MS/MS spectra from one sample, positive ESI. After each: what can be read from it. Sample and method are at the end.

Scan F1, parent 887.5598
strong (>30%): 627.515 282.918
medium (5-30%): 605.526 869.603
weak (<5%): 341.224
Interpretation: Ion C45H85NaO13P+, likely [M+Na]+ of C45H85O13P; structure open. Class: Glycerophospholipids. This scan alone may not settle the call. RT 32.5 min.

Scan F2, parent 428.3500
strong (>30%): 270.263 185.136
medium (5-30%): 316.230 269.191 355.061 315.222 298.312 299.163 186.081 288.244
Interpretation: Tentative composition C28H46NO2+. This scan alone may not settle the call. Much of the strong signal is not assigned to this ion. RT 32.7 min.

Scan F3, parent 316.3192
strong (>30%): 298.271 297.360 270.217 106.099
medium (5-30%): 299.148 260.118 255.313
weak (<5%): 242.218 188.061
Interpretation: Tentative composition C19H42NO2+. This scan alone may not settle the call. RT 32.7 min.

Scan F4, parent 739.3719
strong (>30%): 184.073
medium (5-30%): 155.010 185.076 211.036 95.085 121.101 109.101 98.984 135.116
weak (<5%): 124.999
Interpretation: Fragments with one fitting formula: 135.116 C10H15+, 121.101 C9H13+, 109.101 C8H13+, 95.085 C7H11+. Formula: undetermined. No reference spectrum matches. RT 32.8 min.

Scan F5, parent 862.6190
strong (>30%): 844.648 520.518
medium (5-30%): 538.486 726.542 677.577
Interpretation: Tentative composition C46H88NO13+. This scan alone may not settle the call. Much of the strong signal is not assigned to this ion. RT 33.5 min.

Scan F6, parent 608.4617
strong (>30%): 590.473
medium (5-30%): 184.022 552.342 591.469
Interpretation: Tentative composition C32H67NO7P+. This scan alone may not settle the call. Much of the strong signal is not assigned to this ion. RT 33.5 min.

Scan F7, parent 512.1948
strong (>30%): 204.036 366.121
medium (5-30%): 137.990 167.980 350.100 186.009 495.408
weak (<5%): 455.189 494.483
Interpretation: Ion formula C20H34NO14+; adduct and structure open. This scan alone may not settle the call. RT 33.5 min.

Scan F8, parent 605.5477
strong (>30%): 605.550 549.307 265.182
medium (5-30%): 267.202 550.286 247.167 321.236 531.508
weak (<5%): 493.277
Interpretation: Ion formula C39H73O4+; adduct and structure open. This scan alone may not settle the call. RT 33.6 min.

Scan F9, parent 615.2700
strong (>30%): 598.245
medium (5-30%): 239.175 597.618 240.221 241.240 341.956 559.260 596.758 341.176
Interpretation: Losses from the precursor: NH3 to 598.245. Formula candidates: C23H43N4O15+, score 0.44; C32H43N2O8S+, score 0.20; C35H40ClN4O4+, score 0.12. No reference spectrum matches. RT 33.6 min.

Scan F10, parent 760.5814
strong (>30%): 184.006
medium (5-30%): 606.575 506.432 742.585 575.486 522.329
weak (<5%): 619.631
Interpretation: Tentative composition C42H83NO8P+. This scan alone may not settle the call. RT 33.6 min.
Annotated peaks: 506.432: C28H61NO4P+

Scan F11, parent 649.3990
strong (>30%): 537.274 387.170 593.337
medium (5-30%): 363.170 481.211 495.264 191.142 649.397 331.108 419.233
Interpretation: Losses from the precursor: C4H8 to 593.337. Formula candidates: C40H58O5P+, score 0.44. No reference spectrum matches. RT 33.6 min.

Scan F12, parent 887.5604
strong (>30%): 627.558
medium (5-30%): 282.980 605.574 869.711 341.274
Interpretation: Tentatively the lipid PI 38:4 (C47H83O13P, [M+H]+). This scan alone may not settle the call. RT 33.7 min.

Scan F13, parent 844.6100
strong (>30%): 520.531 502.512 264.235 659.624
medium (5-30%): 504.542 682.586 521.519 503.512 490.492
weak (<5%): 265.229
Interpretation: Ion formula C46H86NO12+; adduct and structure open. This scan alone may not settle the call. RT 33.7 min.

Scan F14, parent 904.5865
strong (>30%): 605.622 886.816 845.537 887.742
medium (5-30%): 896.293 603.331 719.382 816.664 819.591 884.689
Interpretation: Tentative composition C47H87NO13P+. RT 34.1 min.

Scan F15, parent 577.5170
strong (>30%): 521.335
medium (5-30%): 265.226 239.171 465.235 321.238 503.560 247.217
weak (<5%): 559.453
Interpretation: Ion formula C37H69O4+; adduct and structure open. This scan alone may not settle the call. Much of the strong signal is not assigned to this ion. RT 34.1 min.

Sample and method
Sample origin: Homo sapiens
MS platform: LTQ Orbitrap Velos
Study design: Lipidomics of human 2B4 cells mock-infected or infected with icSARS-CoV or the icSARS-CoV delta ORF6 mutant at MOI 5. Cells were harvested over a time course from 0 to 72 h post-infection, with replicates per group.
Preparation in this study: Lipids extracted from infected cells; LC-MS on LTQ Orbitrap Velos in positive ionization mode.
Sample: time: 24 h post-infection; treatment: mock infection; strain: 2B4; material: cells; dose: MOI 5; method: lipidomics, positive ionization, LTQ Orbitrap Velos
Study: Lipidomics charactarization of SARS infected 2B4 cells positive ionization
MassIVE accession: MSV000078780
